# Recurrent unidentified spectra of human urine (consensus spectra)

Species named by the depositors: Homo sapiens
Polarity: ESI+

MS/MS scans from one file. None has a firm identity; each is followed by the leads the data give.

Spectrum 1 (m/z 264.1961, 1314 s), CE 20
58.0654(100) [C3H8N+] 84.9600(5) 114.8999(3) 137.8248(4) 184.9982(4) 231.8868(4) 241.8772(7) 258.8817(4) 259.8846(3) 264.1948(55) [precursor]
ID: [M+H]+ of C16H25NO2; best candidate, uncertain: Tramadol, COc1cccc(C2(O)CCCCC2CN(C)C)c1. This scan alone may not settle the call. Estimated probability 0.52.
Chance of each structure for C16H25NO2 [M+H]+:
- Tramadol, COc1cccc(C2(O)CCCCC2CN(C)C)c1, p=0.52
- CC1CCCC(CN(C)C)C1(O)c1cccc(O)c1, p=0.11
- Desvenlafaxine, CN(C)CC(c1ccc(O)cc1)C1(O)CCCCC1, p=0.10
- CC1CCC(CN(C)C)C(O)(c2cccc(O)c2)C1, p=0.03
- not listed, p=0.24

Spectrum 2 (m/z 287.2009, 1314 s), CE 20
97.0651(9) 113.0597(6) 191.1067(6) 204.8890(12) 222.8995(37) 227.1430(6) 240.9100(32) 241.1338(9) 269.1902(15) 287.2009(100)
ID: Composition C19H27O2+; not identified further. This scan alone may not settle the call.

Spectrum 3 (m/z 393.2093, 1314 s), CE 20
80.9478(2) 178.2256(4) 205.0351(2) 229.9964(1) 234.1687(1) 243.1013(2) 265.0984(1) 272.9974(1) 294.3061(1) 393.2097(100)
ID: Composition C16H34NaO9+; not identified further. Another ion of the same compound would help confirm this.

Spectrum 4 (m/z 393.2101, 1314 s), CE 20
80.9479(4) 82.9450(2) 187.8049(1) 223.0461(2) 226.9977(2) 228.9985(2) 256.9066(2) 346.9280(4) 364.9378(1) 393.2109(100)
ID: Composition C16H34NaO9+; not identified further. Another ion of the same compound would help confirm this.

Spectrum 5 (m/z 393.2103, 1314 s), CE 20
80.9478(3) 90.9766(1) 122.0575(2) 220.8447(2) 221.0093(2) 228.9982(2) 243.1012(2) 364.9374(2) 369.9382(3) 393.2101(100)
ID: Composition C16H34NaO9+; not identified further. Another ion of the same compound would help confirm this.

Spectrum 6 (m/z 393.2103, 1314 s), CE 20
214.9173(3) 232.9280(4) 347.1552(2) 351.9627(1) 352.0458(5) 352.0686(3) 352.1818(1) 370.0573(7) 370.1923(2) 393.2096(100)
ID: Composition C16H34NaO9+; not identified further. Another ion of the same compound would help confirm this.

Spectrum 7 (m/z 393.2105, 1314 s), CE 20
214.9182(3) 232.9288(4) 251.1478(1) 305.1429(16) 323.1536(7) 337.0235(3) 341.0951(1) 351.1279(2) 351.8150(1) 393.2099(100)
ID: Composition C16H34NaO9+; not identified further. Another ion of the same compound would help confirm this.

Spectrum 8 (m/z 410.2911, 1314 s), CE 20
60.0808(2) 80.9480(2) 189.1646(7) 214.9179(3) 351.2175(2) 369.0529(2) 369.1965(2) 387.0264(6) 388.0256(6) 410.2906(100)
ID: Composition C23H40NO5+; not identified further. This scan alone may not settle the call.

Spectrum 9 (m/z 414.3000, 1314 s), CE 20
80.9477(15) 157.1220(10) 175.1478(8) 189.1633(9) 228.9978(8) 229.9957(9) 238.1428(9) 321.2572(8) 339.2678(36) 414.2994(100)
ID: Best ion formula, uncertain: C26H40NO3+. This scan alone may not settle the call.

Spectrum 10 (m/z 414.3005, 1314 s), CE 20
89.0596(10) 133.0859(13) 178.2248(5) 278.8929(5) 321.2578(10) [C24H33+ (loss of C2H7NO3)] 339.2681(24) [C24H35O+ (loss of C2H5NO2)] 344.9766(5) 373.1898(8) 391.1994(5) 414.3006(100) [precursor]
ID: Best ion formula, uncertain: C26H40NO3+. Estimated probability 0.90.
Chance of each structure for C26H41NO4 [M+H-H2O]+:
- CC(CCC(=O)NCC(=O)O)C1CCC2C3CC=C4CC(O)CCC4(C)C3CCC12C, p=0.30
- CC(CCC(=O)NCC(=O)O)C1CCC2C3CCC4CC(=O)CCC4(C)C3CCC12C (in silico), p=0.04
- not listed, p=0.66

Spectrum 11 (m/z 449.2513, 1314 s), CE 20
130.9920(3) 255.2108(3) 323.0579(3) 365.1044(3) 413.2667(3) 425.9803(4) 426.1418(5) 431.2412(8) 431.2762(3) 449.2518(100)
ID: Best ion formula, uncertain: C23H38NaO7+. This scan alone may not settle the call.

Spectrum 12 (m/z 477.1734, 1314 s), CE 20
80.9477(5) 89.0597(5) [C4H9O2+] 133.0858(4) 301.1412(100) [C16H22NaO4+ (loss of C6H8O6)] 301.2172(3) 477.1732(29) [precursor]
ID: Likely formula C22H30O10 ([M+Na]+, ion C22H30NaO10+). Estimated probability 0.85.

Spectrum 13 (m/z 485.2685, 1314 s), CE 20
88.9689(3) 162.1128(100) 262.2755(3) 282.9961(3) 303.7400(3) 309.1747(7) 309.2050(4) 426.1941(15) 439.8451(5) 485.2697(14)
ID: Precursor loses C3H9N to 426.1941. Low-mass fragments fit 162.1128 C7H16NO3+. No confident formula. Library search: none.

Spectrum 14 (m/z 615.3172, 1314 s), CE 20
88.9536(5) 89.0596(7) 133.0862(7) 168.1013(5) [C9H14NO2+] 270.0370(5) [C12H9NNaO5+] 313.1530(100) [C16H22N2NaO3+] 325.1531(54) [C17H22N2NaO3+] 452.4730(5) 484.2055(5) 615.3159(46) [precursor]
ID: Likely formula C33H44N4O6 ([M+Na]+, ion C33H44N4NaO6+). This scan alone may not settle the call. Estimated probability 0.91.
Chance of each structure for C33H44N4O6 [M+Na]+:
- Urobilinogen, CCC1=C(C)C(Cc2[nH]c(Cc3[nH]c(CC4NC(=O)C(C)=C4CC)c(C)c3CCC(=O)O)c(CCC(=O)O)c2C)NC1=O, p=0.41
- CCC1=C(C)C(Cc2[nH]c(Cc3[nH]c(CC4NC(=O)C(CC)=C4C)c(C)c3CCC(=O)O)c(CCC(=O)O)c2C)NC1=O, p=0.07
- not listed, p=0.52

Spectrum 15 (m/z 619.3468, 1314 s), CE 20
89.0597(7) 202.0839(8) [C10H13NNaO2+] 280.9404(4) 287.3510(4) 288.9214(5) 315.1680(100) [C16H24N2NaO3+] 327.1676(44) 422.0381(4) 443.3119(4) [C23H43N2O6+ (loss of C10H5N2Na)] 619.3483(25) [precursor]
ID: [M+Na]+ of C33H48N4O6; best candidate, uncertain: Stercobilinogen, CCC1C(=O)NC(Cc2[nH]c(Cc3[nH]c(CC4NC(=O)C(C)C4CC)c(C)c3CCC(=O)O)c(CCC(=O)O)c2C)C1C. Class: Tetrapyrroles and derivatives. Another ion of the same compound would help confirm this. Estimated probability 0.67.

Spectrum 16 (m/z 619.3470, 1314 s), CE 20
89.0599(5) 133.0861(7) 202.0845(8) [C10H13NNaO2+] 315.1687(100) [C16H24N2NaO3+] 327.1686(39) [C17H24N2NaO3+] 619.3474(22) [precursor]
ID: [M+Na]+ of C33H48N4O6; best candidate, uncertain: Stercobilinogen, CCC1C(=O)NC(Cc2[nH]c(Cc3[nH]c(CC4NC(=O)C(C)C4CC)c(C)c3CCC(=O)O)c(CCC(=O)O)c2C)C1C. Another ion of the same compound would help confirm this. Estimated probability 0.67.

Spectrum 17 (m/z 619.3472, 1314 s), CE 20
178.2286(9) 200.7690(5) 202.0840(11) [C10H13NNaO2+] 315.1683(100) [C16H24N2NaO3+] 327.1681(33) [C17H24N2NaO3+] 361.7937(5) 410.6717(5) 436.7982(5) 564.7129(5) 619.3480(22) [precursor]
ID: [M+Na]+ of C33H48N4O6; best candidate, uncertain: Stercobilinogen, CCC1C(=O)NC(Cc2[nH]c(Cc3[nH]c(CC4NC(=O)C(C)C4CC)c(C)c3CCC(=O)O)c(CCC(=O)O)c2C)C1C. Class: Tetrapyrroles and derivatives. Another ion of the same compound would help confirm this. Estimated probability 0.67.

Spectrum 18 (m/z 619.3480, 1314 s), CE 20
70.8922(5) 72.0695(5) 178.2268(8) 202.0842(6) [C10H13NNaO2+] 315.1686(100) [C16H24N2NaO3+] 327.1689(40) [C17H24N2NaO3+] 368.9126(5) 510.2592(6) 619.3465(29) [precursor]
ID: [M+Na]+ of C33H48N4O6; best candidate, uncertain: Stercobilinogen, CCC1C(=O)NC(Cc2[nH]c(Cc3[nH]c(CC4NC(=O)C(C)C4CC)c(C)c3CCC(=O)O)c(CCC(=O)O)c2C)C1C. Class: Tetrapyrroles and derivatives. Another ion of the same compound would help confirm this. Estimated probability 0.67.

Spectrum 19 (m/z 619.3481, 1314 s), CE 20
182.8808(3) 202.0839(11) [C10H13NNaO2+] 229.7562(3) 280.2496(3) 315.1684(100) [C16H24N2NaO3+] 327.1686(46) [C17H24N2NaO3+] 427.2538(3) 619.3472(24) [precursor]
ID: [M+Na]+ of C33H48N4O6; best candidate, uncertain: Stercobilinogen, CCC1C(=O)NC(Cc2[nH]c(Cc3[nH]c(CC4NC(=O)C(C)C4CC)c(C)c3CCC(=O)O)c(CCC(=O)O)c2C)C1C. Another ion of the same compound would help confirm this. Estimated probability 0.67.

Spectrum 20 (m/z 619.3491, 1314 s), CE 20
133.0861(8) 186.1601(6) [C9H20N3O+] 202.0842(12) [C10H13NNaO2+] 262.7532(6) 263.7166(6) 313.7360(6) 315.1685(100) [C16H24N2NaO3+] 327.1683(44) [C17H24N2NaO3+] 450.2333(6) 619.3471(31) [precursor]
ID: [M+Na]+ of C33H48N4O6; best candidate, uncertain: Stercobilinogen, CCC1C(=O)NC(Cc2[nH]c(Cc3[nH]c(CC4NC(=O)C(C)C4CC)c(C)c3CCC(=O)O)c(CCC(=O)O)c2C)C1C. Another ion of the same compound would help confirm this. Estimated probability 0.65.

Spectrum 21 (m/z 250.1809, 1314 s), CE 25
58.0654(17) [C3H8N+ (loss of C12H16O2)] 69.0700(1) [C5H9+ (loss of C10H15NO2)] 80.0499(14) [C5H6N+ (loss of C10H18O2)] 194.1262(1) 211.8817(2) 224.9275(1) 226.9288(8) 227.0961(2) 227.9267(4) 250.1805(100) [precursor]
ID: Likely formula C15H23NO2 ([M+H]+, ion C15H24NO2+). This scan alone may not settle the call. Estimated probability 0.76.
Chance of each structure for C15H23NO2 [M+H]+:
- N,O-Desmethyltramadol, CN(C)CC1CCCCC1(O)c1cccc(O)c1, p=0.35
- not listed, p=0.65

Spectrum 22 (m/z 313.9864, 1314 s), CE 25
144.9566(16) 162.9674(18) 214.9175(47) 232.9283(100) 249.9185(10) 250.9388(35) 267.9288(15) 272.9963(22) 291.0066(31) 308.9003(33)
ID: Reads as inorganic or metal-containing ion. Estimated probability 0.80.

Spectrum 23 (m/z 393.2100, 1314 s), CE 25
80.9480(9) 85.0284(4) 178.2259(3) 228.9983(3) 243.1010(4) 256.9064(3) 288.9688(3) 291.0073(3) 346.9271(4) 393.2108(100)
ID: Composition C16H34NaO9+; not identified further. Another ion of the same compound would help confirm this.

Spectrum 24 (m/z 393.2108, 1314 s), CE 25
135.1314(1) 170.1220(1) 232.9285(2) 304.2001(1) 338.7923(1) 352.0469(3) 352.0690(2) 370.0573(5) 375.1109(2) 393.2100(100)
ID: Composition C16H34NaO9+; not identified further. Another ion of the same compound would help confirm this.

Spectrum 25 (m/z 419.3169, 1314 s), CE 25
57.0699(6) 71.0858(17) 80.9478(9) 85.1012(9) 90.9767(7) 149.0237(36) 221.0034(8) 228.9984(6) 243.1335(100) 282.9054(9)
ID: Low-mass fragments fit 85.1012 C6H13+, 71.0858 C5H11+, 57.0699 C4H9+. No confident formula. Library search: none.

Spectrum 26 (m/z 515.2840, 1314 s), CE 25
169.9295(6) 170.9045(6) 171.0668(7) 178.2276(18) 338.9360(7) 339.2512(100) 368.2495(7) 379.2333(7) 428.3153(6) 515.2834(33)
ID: Precursor loses C6H8O6 to 339.2512. Low-mass fragments fit 171.0668 C9H7N4+. No confident formula. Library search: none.

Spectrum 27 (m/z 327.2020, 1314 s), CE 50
56.9648(7) 80.9479(9) 84.9598(8) 89.0599(100) [C4H9O2+] 91.0542(7) [C7H7+] 95.0492(7) [C6H7O+] 98.9842(8) 252.9097(12) 270.9205(18) 275.9269(7)
ID: [M+H]+ of C14H30O8; best candidate, uncertain: heptaethylene glycol, OCCOCCOCCOCCOCCOCCOCCO. This scan alone may not settle the call. Estimated probability 0.59.
Chance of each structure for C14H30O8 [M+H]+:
- heptaethylene glycol, OCCOCCOCCOCCOCCOCCOCCO, p=0.59
- not listed, p=0.41

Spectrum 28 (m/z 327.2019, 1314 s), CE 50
56.9648(5) 80.9479(7) 84.9597(16) 87.0442(8) [C4H7O2+] 89.0599(100) [C4H9O2+] 91.0544(6) [C7H7+] 95.0491(6) [C6H7O+] 98.9841(11) 252.9102(14) 270.9204(11)
ID: Likely formula C14H30O8 ([M+H]+, ion C14H31O8+). This scan alone may not settle the call. Estimated probability 0.86.
Chance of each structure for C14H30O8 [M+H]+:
- heptaethylene glycol, OCCOCCOCCOCCOCCOCCOCCO, p=0.35
- not listed, p=0.65

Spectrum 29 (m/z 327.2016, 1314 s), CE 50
56.9648(10) 67.0541(8) [C5H7+] 80.9478(12) 84.9596(20) 87.0441(9) [C4H7O2+] 89.0599(100) [C4H9O2+] 98.9841(10) 216.8885(12) 234.8986(9) 252.9099(18)
ID: Likely formula C14H30O8 ([M+H]+, ion C14H31O8+). This scan alone may not settle the call. Estimated probability 0.86.
Chance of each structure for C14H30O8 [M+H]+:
- heptaethylene glycol, OCCOCCOCCOCCOCCOCCOCCO, p=0.35
- not listed, p=0.65

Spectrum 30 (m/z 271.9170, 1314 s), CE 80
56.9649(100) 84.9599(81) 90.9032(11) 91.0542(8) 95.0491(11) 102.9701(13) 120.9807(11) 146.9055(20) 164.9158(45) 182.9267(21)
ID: Reads as inorganic or metal-containing ion. Estimated probability 0.80.

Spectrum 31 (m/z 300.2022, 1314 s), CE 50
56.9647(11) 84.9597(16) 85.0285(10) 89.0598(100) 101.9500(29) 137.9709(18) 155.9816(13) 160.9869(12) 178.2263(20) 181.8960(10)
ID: Composition C12H30NO7+; not identified further. This scan alone may not settle the call. Some main peaks are unassigned, so the spectrum may be mixed.

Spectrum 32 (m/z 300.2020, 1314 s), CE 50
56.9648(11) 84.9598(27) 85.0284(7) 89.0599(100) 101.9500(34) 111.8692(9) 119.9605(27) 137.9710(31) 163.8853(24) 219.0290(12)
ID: [M+NH4]+ of C12H26O7; best candidate, uncertain: Hexaethylene glycol, OCCOCCOCCOCCOCCOCCO. Some main peaks are unassigned, so the spectrum may be mixed.

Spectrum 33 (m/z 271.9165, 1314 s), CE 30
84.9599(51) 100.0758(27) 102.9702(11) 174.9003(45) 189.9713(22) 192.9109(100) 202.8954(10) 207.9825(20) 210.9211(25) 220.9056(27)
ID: Reads as inorganic or metal-containing ion. This scan alone may not settle the call. Estimated probability 0.78.

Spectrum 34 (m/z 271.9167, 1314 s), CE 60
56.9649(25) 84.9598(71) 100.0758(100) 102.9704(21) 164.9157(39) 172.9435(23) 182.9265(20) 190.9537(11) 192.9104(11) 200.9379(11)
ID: Reads as inorganic or metal-containing ion. Estimated probability 0.80.
